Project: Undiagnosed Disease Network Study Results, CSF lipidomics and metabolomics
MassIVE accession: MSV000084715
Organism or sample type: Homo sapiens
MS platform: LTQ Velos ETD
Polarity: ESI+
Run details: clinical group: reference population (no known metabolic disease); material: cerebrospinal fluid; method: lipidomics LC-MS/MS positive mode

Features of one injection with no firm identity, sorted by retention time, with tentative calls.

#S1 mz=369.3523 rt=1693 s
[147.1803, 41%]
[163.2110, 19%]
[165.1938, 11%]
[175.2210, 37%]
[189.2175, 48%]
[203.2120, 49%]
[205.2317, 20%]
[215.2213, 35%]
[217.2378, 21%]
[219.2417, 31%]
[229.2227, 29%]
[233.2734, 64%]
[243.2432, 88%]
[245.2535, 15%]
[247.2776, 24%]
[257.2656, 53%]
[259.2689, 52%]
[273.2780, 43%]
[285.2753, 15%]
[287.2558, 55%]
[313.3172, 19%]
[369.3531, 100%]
Ion formula C27H45+; adduct and structure open. This scan alone may not settle the call. Much of the strong signal is not assigned to this ion.

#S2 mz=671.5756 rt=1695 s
[95.0858, 2%]
[109.1016, 2%]
[135.1175, 3%]
[147.1177, 5%] C11H15+
[149.1332, 3%]
[161.1333, 5%] C12H17+
[175.1490, 3%]
[243.2121, 2%]
[303.2308, 100%] C18H32NaO2+
[304.2344, 16%]
[369.3535, 16%] C27H45+
[370.3569, 4%]
[671.5767, 79%] C45H76NaO2+ (precursor)
A weak lead: CE 18:2, C45H76O2, [M+Na]+.

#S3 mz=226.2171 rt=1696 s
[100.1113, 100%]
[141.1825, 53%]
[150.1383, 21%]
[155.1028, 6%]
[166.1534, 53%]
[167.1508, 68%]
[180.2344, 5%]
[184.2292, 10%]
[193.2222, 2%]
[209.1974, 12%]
Tentative composition C14H28NO+. This scan alone may not settle the call.

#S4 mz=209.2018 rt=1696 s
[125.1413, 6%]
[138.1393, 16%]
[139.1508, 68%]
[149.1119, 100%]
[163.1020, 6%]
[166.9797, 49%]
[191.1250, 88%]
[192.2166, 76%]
Ion formula C13H25N2+; adduct and structure open. This scan alone may not settle the call.

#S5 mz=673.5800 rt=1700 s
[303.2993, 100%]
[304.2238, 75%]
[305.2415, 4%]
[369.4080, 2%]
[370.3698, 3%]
Tentative composition C45H76NaO2+. The selected precursor is its M+2 isotope peak.

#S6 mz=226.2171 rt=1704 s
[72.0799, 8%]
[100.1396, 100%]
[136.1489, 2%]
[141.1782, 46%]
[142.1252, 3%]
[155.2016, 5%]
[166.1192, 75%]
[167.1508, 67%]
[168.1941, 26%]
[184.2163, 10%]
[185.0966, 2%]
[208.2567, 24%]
Tentative composition C14H28NO+. This scan alone may not settle the call.

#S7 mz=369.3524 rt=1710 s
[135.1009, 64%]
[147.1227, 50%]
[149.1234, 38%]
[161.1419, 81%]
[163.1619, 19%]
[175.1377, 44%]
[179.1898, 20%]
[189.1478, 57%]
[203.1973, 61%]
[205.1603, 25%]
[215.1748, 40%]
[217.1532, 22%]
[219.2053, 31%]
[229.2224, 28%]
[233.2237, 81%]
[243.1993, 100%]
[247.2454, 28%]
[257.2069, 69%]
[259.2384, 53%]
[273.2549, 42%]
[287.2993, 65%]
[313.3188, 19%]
Tentative composition C27H45+. This scan alone may not settle the call. Much of the strong signal is not assigned to this ion.

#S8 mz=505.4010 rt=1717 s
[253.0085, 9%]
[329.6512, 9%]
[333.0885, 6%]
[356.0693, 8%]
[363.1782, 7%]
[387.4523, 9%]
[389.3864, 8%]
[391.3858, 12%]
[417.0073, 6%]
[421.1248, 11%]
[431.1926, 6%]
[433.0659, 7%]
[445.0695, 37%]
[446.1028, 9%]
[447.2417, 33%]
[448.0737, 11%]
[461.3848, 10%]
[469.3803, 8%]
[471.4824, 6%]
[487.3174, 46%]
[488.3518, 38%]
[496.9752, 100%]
Tentative composition C30H53N2O4+. This scan alone may not settle the call.
